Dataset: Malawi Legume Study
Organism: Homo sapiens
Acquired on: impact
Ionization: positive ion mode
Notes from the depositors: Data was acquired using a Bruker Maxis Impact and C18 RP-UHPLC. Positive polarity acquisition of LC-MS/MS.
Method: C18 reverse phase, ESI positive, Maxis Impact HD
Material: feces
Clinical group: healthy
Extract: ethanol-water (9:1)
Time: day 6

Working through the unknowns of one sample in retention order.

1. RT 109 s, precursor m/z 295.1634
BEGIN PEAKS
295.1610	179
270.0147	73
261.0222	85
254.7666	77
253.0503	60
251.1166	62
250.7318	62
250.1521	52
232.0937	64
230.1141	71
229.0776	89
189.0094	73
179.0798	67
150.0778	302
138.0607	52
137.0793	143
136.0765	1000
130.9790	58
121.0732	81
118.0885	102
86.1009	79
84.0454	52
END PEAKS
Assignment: Likely formula C15H22N2O4 ([M+H]+, ion C15H23N2O4+). (p = 0.72).
Fragment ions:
  84.0454 C4H6NO+
  136.0765 C8H10NO+ (loss of C7H13NO3)
  179.0798 C9H11N2O2+ (loss of C6H12O2)
  232.0937 C13H14NO3+ (loss of C2H9NO)
  295.1610 C15H23N2O4+ precursor

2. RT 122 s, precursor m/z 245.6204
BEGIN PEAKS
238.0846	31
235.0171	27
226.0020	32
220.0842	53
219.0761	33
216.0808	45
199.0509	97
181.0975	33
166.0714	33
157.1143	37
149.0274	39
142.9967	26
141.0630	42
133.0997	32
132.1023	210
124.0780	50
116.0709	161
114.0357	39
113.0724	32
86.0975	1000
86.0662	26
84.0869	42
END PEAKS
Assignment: No formula scored well. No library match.

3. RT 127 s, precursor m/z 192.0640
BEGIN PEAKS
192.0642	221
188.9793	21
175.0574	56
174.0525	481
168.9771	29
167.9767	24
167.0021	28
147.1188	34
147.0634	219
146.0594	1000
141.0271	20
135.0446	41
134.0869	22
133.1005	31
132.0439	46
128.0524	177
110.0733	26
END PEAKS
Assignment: Tentatively (2-oxo-2,3-dihydro-1H-indol-3-yl)acetic acid, O=C(O)CC1C(O)=Nc2ccccc21 (C10H9NO3, [M+H]+). A better scan would help confirm this. (p = 0.57).
Chance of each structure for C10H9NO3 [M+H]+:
  (2-oxo-2,3-dihydro-1H-indol-3-yl)acetic acid, O=C(O)CC1C(O)=Nc2ccccc21, p=0.57
  5-hydroxyindole-3-acetic acid, O=C(O)Cc1c[nH]c2ccc(O)cc12, p=0.04
  other, p=0.39
Fragment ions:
  132.0439 C8H6NO+ (loss of C2H4O2)
  135.0446 C8H7O2+ (loss of C2H3NO)
  146.0594 C9H8NO+ (loss of CH2O2)
  174.0525 C10H8NO2+ (loss of H2O)
  192.0642 C10H10NO3+ precursor
